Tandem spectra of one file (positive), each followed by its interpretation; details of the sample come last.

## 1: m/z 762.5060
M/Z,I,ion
57.953,6.70,
62.029,6.53,
184.074,44.73,C5H15NO4P+
318.922,11.04,
550.942,10.10,
621.488,100.00,C41H65O4+
656.750,9.25,
667.936,9.50,
ID: Best ion formula, uncertain: C43H73NO8P+. Confidence 0.80.

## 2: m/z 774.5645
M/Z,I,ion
59.049,2.66,
86.088,2.99,
101.060,4.75,C5H9O2+
125.916,3.40,
128.075,3.08,
184.073,100.00,C5H15NO4P+
339.290,21.20,C21H39O3+
557.182,3.31,
653.469,3.93,
681.393,3.47,
ID: Probably PC 34:2;O, C42H80NO9P, as [M+H]+. Confidence 0.71.

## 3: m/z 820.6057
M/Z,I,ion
180.128,2.89,
339.289,100.00,C21H39O3+
390.736,3.28,
459.237,2.69,
688.893,2.97,
ID: C44H87NO10P+; most likely C44H83O10P as [M+NH4]+. No structure assigned. Confidence 0.81.

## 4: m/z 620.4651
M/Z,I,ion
55.908,3.23,
77.912,3.43,
97.101,3.97,
126.007,3.54,
129.933,3.35,
175.079,3.66,
190.947,3.62,
308.198,25.54,C14H31NO4P+
313.274,100.00,C19H37O3+
ID: C33H67NO7P+; most likely C33H66NO7P as [M+H]+. No structure assigned. Confidence 0.72.

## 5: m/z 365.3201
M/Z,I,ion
67.054,2.44,C5H7+
69.070,2.40,C5H9+
81.070,11.32,C6H9+
83.086,2.06,C6H11+
95.085,5.82,C7H11+
109.102,2.48,C8H13+
121.101,2.45,C9H13+
157.102,12.26,C12H13+
159.118,9.55,C12H15+
171.117,3.01,C13H15+
203.054,2.39,
312.727,2.00,
357.876,2.01,
365.320,100.00,C27H41+ precursor
ID: Best ion formula, uncertain: C27H41+. Confidence 0.78.

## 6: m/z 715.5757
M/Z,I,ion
184.073,100.00,C5H15NO4P+
185.077,8.34,
ID: Probably SM 35:2;O2, C40H79N2O6P, as [M+H]+. Confidence 0.86.

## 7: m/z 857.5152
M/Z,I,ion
91.367,9.69,
112.190,4.64,
113.696,4.51,
240.632,4.88,
283.019,100.00,C6H13NaO9P+
575.506,17.90,C37H67O4+
ID: C43H79NaO13P+; most likely C43H79O13P as [M+Na]+. No structure assigned. Confidence 0.72.

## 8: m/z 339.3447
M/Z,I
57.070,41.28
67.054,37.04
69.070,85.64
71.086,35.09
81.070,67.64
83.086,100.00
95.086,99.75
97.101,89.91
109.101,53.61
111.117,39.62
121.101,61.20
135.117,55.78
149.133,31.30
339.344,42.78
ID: Best ion formula, uncertain: C22H44NO+. What was isolated is the M+1 isotope of that ion. Confidence 0.88.

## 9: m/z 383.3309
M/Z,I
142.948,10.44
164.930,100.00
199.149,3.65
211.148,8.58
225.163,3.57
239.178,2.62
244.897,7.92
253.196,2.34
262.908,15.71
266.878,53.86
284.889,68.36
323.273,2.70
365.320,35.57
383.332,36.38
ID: Best ion formula, uncertain: C27H43O+. Another ion of the same compound would help confirm this. Some main peaks are unassigned, so the spectrum may be mixed.

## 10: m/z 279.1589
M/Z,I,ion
57.070,4.44,C4H9+
149.023,100.00,C8H5O3+
180.904,2.38,
205.086,2.31,
ID: [M+H]+ of C16H22O4; a weak lead is Dibutyl phthalate, CCCCOC(=O)c1ccccc1C(=O)OCCCC or something close to it. Confidence 0.52.
Candidates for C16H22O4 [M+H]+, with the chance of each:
Dibutyl phthalate, CCCCOC(=O)c1ccccc1C(=O)OCCCC: 0.41
Octyl hydrogen phthalate, CCCCCCCCOC(=O)c1ccccc1C(=O)O: 0.14
Butyl isobutyl phthalate, CCCCOC(=O)c1ccccc1C(=O)OCC(C)C: 0.06
Diisobutyl phthalate, CC(C)COC(=O)c1ccccc1C(=O)OCC(C)C: 0.06
1-O-butyl 2-O-tert-butyl benzene-1,2-dicarboxylate, CCCCOC(=O)c1ccccc1C(=O)OC(C)(C)C: 0.03
none of these: 0.30

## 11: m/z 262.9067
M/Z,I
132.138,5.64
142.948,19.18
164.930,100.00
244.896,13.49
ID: Likely inorganic or metal-containing ion. Confidence 0.80.

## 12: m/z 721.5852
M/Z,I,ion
184.073,100.00,C5H15NO4P+
ID: Best ion formula, uncertain: C39H82N2O7P+. Confidence 0.81.

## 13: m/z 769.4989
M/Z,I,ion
195.003,100.00,C3H9NaO6P+
210.168,8.18,
244.773,8.62,
516.232,7.35,
555.378,8.04,C29H57NaO6P+
575.502,8.84,
695.567,7.64,
ID: Best ion formula, uncertain: C40H75NaO10P+.

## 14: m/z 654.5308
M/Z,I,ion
65.919,3.27,
71.030,3.14,
96.866,3.34,
236.238,26.10,C16H30N+
264.268,100.00,C18H34N+
282.278,5.38,
469.252,4.17,
474.464,5.67,
492.475,6.59,
654.525,6.82,C38H72NO7+ precursor
ID: Tentatively the lipid HexCer 32:1;O2 (C38H73NO8, [M+H-H2O]+). Confidence 0.68.

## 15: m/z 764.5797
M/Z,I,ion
66.060,2.14,
102.127,4.18,C6H16N+
149.004,2.41,
167.885,2.38,
184.073,100.00,C5H15NO4P+
199.072,2.34,
256.321,2.46,
328.177,2.26,
500.749,2.68,
575.502,3.69,
622.663,2.93,
708.055,2.86,
ID: Probably PS O-35:0, C41H82NO9P, as [M+H]+. Confidence 0.71.

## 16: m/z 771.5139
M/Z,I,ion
59.049,13.28,C3H7O+
62.890,10.02,
75.085,11.72,
120.966,60.25,
230.962,12.35,
313.272,50.78,C19H37O3+
339.291,28.44,C21H39O3+
433.232,86.13,C19H39NaO7P+
459.249,100.00,
505.918,14.26,
542.461,20.07,
621.350,13.55,
662.021,15.50,
751.627,16.97,
ID: C40H77NaO10P+; most likely C40H77O10P as [M+Na]+. No structure assigned. Confidence 0.73.

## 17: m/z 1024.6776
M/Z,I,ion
76.109,8.17,
264.269,100.00,C18H34N+
285.343,7.74,
341.176,8.42,C21H25O4+
520.508,44.70,
727.731,8.33,
ID: C52H98NO18+; most likely C52H97NO18 as [M+H]+. No structure assigned. Likely class: Sphingolipids. Confidence 0.80.
Candidates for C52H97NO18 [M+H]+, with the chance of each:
CCCCCCCCCCCCCC=CC(O)C(COC1OC(CO)C(OC2OC(CO)C(OC3OC(CO)C(O)C(O)C3O)C(O)C2O)C(O)C1O)NC(=O)CCCCCCCCCCCCCCC: 0.43
iGb3Cer d18:1/16:0, CCCCCCCCCCCCCC=CC(O)C(COC1OC(CO)C(OC2OC(CO)C(O)C(OC3OC(CO)C(O)C(O)C3O)C2O)C(O)C1O)NC(=O)CCCCCCCCCCCCCCC: 0.09
CCCCCCCCCCCCCC=CC(O)C(COC1OC(COC2OC(COC3OC(CO)C(O)C(O)C3O)C(O)C(O)C2O)C(O)C(O)C1O)NC(=O)CCCCCCCCCCCCCCC: 0.04
none of these: 0.44

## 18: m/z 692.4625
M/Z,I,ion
59.049,8.57,C3H7O+
124.103,4.37,
164.008,20.21,C2H8NNaO4P+
184.073,100.00,
293.275,5.09,
311.680,3.98,
377.238,5.60,
398.832,9.44,
551.442,8.21,C35H60NaO3+
649.419,34.81,C35H63NaO7P+ loss of C2H5N
692.459,24.02,C37H68NNaO7P+ precursor
ID: The ion is C37H68NNaO7P+. Another ion of the same compound would help confirm this. Confidence 0.97.

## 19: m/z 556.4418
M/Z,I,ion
68.972,9.22,
89.060,72.51,C4H9O2+
133.086,100.00,C6H13O3+
177.112,21.48,C8H17O4+
213.132,11.40,
227.862,11.74,
316.387,10.72,
371.227,64.31,C16H35O9+
487.753,11.14,
ID: [M+NH4]+ of C28H58O9; probably Octaethylene glycol monododecyl ether, CCCCCCCCCCCCOCCOCCOCCOCCOCCOCCOCCOCCO or a near isomer. Confidence 0.74.
Candidates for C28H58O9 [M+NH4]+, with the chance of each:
Octaethylene glycol monododecyl ether, CCCCCCCCCCCCOCCOCCOCCOCCOCCOCCOCCOCCO: 0.74
none of these: 0.26

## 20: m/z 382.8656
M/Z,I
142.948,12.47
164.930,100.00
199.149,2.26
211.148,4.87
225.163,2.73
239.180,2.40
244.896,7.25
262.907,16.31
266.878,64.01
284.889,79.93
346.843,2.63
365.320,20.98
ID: Likely inorganic or metal-containing ion. Confidence 0.80.

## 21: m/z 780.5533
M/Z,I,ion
86.097,2.16,
184.073,100.00,C5H15NO4P+
780.549,2.30,C44H79NO8P+ precursor
ID: Probably PC 36:5, C44H78NO8P, as [M+H]+. Confidence 0.84.

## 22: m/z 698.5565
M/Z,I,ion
250.253,3.44,
262.253,100.00,C18H32N+
280.263,9.20,C18H34NO+
500.484,7.35,C34H62NO+
518.494,16.76,C34H64NO2+
680.544,7.89,C40H74NO7+ loss of H2O
ID: Tentatively the lipid HexCer 34:2;O2 (C40H75NO8, [M+H]+). Confidence 0.63.

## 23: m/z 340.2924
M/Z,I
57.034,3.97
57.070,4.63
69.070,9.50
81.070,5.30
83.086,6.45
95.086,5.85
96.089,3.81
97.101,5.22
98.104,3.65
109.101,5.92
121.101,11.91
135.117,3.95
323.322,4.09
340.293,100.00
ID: Probably MG 18:1, C21H40O4, as [M+H-H2O]+. What was isolated is the M+1 isotope of that ion. Confidence 0.86.

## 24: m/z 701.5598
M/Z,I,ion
86.097,2.22,
184.073,100.00,C5H15NO4P+
ID: Lipid SM 34:2;O2 (C39H77N2O6P, [M+H]+); chains and positions are not fixed. Confidence 0.99.

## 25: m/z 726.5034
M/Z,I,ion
51.060,11.77,
86.096,26.59,C5H12N+
89.097,10.85,C5H13O+
94.908,10.30,
146.982,100.00,C2H5NaO4P+
170.923,12.34,
521.455,18.87,
543.435,73.34,
667.433,22.27,C35H65NaO8P+ loss of C3H9N
726.502,53.32,C38H74NNaO8P+ precursor
ID: C38H74NNaO8P+; most likely C38H74NO8P as [M+Na]+. No structure assigned. Confidence 0.84.

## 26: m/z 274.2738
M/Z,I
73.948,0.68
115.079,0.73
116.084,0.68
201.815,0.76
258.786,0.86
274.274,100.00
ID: Best ion formula, uncertain: C16H36NO2+.

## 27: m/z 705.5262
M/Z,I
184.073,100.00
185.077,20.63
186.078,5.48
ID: Lipid PC 30:1 (C38H74NO8P, [M+H]+); chains and positions are not fixed. What was isolated is the M+1 isotope of that ion. Confidence 0.91.

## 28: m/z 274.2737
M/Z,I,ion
91.870,0.81,
158.154,0.87,C9H20NO+
274.274,100.00,C16H36NO2+ precursor
ID: Best ion formula, uncertain: C16H36NO2+. A better scan would help confirm this. Confidence 0.80.
Candidates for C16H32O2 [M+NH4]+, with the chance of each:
Palmitic acid, CCCCCCCCCCCCCCCC(=O)O: 0.30
none of these: 0.70

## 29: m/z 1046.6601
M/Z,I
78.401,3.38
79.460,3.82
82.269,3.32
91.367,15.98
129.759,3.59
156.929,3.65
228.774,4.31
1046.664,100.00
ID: Best ion formula, uncertain: C52H97NNaO18+. Another ion of the same compound would help confirm this.

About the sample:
Organism or sample type: Homo sapiens
Acquired on: Thermo Q Exactive Orbitrap
Method: positive polarity, reversed-phase C18
Extract: butanol-methanol (1:1)
Strain: LNCaP AI
Material: LNCaP AI cells
Sample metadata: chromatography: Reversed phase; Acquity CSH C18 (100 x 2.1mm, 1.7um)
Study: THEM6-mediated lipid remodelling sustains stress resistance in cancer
